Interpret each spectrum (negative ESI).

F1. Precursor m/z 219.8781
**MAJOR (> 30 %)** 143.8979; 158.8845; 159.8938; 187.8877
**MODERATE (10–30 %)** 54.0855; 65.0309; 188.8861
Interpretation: Likely inorganic or metal-containing ion. Retention time: 13.9 min. CE 21.5.

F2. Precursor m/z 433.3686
**MAJOR (> 30 %)** 433.3685 [C28H49O3- precursor]
**MINOR (≤ 10 %)** 190.0090; 219.0679; 219.0880; 242.1232; 340.9856; 389.3791 [C27H49O-]; 391.3594
Interpretation: Tentative composition C28H49O3-. Retention time: 14.2 min. CE 21.5.

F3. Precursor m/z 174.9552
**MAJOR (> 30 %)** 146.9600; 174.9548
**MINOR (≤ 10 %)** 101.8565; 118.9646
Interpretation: Likely inorganic or metal-containing ion. This scan alone may not settle the call. Retention time: 14.1 min. CE 21.5.

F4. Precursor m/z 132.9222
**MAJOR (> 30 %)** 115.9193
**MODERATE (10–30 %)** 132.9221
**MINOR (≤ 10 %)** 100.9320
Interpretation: Likely inorganic or metal-containing ion. This scan alone may not settle the call. Retention time: 14.2 min. CE 21.5.

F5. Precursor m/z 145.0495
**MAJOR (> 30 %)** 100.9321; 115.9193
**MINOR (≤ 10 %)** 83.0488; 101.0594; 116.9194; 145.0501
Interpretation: Likely inorganic or metal-containing ion. The spectrum may be mixed. Retention time: 13.9 min. CE 21.5.

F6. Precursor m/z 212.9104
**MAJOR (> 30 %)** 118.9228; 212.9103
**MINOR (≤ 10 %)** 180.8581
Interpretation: Likely inorganic or metal-containing ion. Retention time: 14.1 min. CE 21.5.

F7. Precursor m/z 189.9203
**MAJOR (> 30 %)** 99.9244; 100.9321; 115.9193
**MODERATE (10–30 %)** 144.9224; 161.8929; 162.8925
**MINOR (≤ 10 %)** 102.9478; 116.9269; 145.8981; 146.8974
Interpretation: Likely inorganic or metal-containing ion. Retention time: 14.1 min. CE 21.5.

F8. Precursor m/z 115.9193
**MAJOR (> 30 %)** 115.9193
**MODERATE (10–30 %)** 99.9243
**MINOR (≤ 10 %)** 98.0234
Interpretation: Likely inorganic or metal-containing ion. Retention time: 14.2 min. CE 21.5.

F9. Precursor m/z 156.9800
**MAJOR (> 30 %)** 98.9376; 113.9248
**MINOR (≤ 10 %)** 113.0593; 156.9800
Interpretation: Likely inorganic or metal-containing ion. Retention time: 14.2 min. CE 21.5.

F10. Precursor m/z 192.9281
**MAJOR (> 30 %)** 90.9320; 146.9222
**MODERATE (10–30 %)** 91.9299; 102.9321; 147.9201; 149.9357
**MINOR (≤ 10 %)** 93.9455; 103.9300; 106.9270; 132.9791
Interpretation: Likely inorganic or metal-containing ion. Retention time: 14.2 min. CE 21.5.

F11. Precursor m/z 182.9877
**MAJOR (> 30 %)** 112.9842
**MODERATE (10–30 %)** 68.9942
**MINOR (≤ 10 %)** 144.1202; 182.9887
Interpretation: Likely inorganic or metal-containing ion. This scan alone may not settle the call. Retention time: 14.2 min. CE 21.5.

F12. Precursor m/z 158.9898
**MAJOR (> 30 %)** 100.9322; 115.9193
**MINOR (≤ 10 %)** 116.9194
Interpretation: Likely inorganic or metal-containing ion. The spectrum may be mixed. Retention time: 14.2 min. CE 21.5.

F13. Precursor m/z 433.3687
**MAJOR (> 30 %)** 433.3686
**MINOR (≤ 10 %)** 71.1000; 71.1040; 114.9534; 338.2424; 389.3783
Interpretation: Ion C28H49O3-, likely [M-H]- of C28H50O3; structure open. Retention time: 14.0 min. CE 21.5.

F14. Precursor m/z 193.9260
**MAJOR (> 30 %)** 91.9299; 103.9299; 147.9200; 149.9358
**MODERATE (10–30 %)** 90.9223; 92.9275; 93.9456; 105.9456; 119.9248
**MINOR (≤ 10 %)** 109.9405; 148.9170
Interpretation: Likely inorganic or metal-containing ion. Retention time: 14.2 min. CE 21.5.

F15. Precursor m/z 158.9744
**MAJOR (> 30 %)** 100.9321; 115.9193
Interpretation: Likely inorganic or metal-containing ion. Retention time: 14.1 min. CE 21.5.

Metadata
Source: Solanum lycopersicum
MS platform: Thermo Q Exactive Plus Orbitrap
Treatment: hypoxia (48 h waterlogging)
Extract: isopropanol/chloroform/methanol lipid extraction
Material: roots
Method: C30 reversed phase, negative mode
Strain: Moneymaker
This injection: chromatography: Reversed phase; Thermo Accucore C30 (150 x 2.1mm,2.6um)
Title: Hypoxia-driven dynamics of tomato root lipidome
